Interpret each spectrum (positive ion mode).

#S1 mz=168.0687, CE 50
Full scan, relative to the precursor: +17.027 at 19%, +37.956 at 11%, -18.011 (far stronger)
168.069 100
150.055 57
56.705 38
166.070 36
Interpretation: The ion is C5H14NO3S+. This scan alone may not settle the call. tR 6.1 min.

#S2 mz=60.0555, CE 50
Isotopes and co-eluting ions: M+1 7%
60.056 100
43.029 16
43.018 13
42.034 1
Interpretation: [M+H]+ of CH5N3, probably Guanidine, N=C(N)N. Class: Organonitrogen compounds. Estimated probability 0.79. tR 6.2 min.
Possible structures for CH5N3 [M+H]+ (probability): 79% Guanidine, N=C(N)N; 21% something else

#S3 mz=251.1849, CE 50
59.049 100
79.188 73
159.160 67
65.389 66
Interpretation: Tentative composition C12H27O5+. This scan alone may not settle the call. tR 6.2 min.

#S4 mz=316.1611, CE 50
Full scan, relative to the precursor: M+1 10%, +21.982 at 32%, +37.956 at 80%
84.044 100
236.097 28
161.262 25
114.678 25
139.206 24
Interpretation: Tentative composition C12H22N5O5+. This scan alone may not settle the call. tR 6.2 min.

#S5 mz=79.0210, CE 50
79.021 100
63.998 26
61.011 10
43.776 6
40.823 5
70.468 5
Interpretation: Best structure, with high confidence: Dimethyl sulfoxide, C[S+](C)[O-] (C2H6OS, [M+H]+). Estimated probability 0.90. tR 6.2 min.
Fragment ions: 61.011 C2H5S+; 79.021 precursor
Possible structures for C2H6OS [M+H]+ (probability): 90% Dimethyl sulfoxide, C[S+](C)[O-]; 10% something else

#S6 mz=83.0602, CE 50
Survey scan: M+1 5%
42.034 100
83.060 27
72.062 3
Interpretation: The ion is C4H7N2+. This scan alone may not settle the call. Estimated probability 0.98. tR 6.2 min.
Fragment ions: 42.034 C2H4N+; 83.060 precursor

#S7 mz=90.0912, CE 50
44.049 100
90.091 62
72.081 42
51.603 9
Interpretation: Likely formula C4H11NO ([M+H]+, ion C4H12NO+). Class: Organonitrogen compounds. Estimated probability 0.99. The spectrum may be mixed. tR 6.2 min.
Fragment ions: 44.049 C2H6N+; 72.081 C4H10N+; 90.091 precursor
Possible structures for C4H11NO [M+H]+ (probability): 27% 2-(ethylamino)ethanol, CCNCCO; 25% Dimethylethanolamine, CN(C)CCO; 5% 3-(methylamino)propan-1-ol, CNCCCO; 43% something else

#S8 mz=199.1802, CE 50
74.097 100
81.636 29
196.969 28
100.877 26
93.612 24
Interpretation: Likely formula C11H22N2O ([M+H]+, ion C11H23N2O+). Much of the strong signal is not assigned to this ion. tR 6.2 min.

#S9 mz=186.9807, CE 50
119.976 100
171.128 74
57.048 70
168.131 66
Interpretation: Reads as inorganic or metal-containing ion. This scan alone may not settle the call. Estimated probability 0.78. tR 6.2 min.

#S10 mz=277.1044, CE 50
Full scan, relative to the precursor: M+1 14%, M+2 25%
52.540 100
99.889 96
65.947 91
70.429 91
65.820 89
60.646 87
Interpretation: Tentative composition C10H22KO6+. Another ion of the same compound would help confirm this. Much of the strong signal is not assigned to this ion. tR 6.2 min.

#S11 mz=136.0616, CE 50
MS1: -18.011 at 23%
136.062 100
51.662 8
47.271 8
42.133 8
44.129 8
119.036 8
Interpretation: The ion is C5H6N5+. This scan alone may not settle the call. tR 6.2 min.

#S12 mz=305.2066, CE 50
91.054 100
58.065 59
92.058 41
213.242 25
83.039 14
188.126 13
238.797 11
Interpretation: Small ions: 91.054 C7H7+, 58.065 C3H8N+. Commonly read as 91.054 (benzyl or tropylium), though other structures fit. Tentative formulas, best first: C14H29N2O5+ (61% of fragment height). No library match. The spectrum may be mixed. tR 6.2 min.

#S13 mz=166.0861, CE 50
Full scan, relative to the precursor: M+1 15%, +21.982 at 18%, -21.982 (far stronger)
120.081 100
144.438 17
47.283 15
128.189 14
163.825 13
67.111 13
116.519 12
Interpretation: Likely formula C9H11NO2 ([M+H]+, ion C9H12NO2+). This scan alone may not settle the call. Estimated probability 0.78. tR 6.2 min.
Fragment ions: 120.081 C8H10N+
Possible structures for C9H11NO2 [M+H]+ (probability): 33% Phenylalanine, NC(Cc1ccccc1)C(=O)O; 67% something else

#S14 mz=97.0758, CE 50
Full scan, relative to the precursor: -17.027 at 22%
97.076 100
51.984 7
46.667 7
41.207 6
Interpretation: Tentative composition C5H9N2+. This scan alone may not settle the call. tR 6.2 min.

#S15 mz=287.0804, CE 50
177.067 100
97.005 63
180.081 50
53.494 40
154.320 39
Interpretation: Likely formula C9H20O6P2 ([M+H]+, ion C9H21O6P2+). This scan alone may not settle the call. Estimated probability 0.77. tR 6.2 min.
Fragment ions: 97.005 CH6O3P+; 177.067 C7H14O3P+
Possible structures for C9H20O6P2 [M+H]+ (probability): 38% CCC1(COP(C)(=O)OC)COP(C)(=O)OC1; 62% something else

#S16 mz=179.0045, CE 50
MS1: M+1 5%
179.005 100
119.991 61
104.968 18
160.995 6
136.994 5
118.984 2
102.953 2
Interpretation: Reads as inorganic or metal-containing ion. This scan alone may not settle the call. Estimated probability 0.78. tR 6.2 min.

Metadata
MS platform: Thermo Orbitrap Exploris 240
Run type: pooled QC
Sample: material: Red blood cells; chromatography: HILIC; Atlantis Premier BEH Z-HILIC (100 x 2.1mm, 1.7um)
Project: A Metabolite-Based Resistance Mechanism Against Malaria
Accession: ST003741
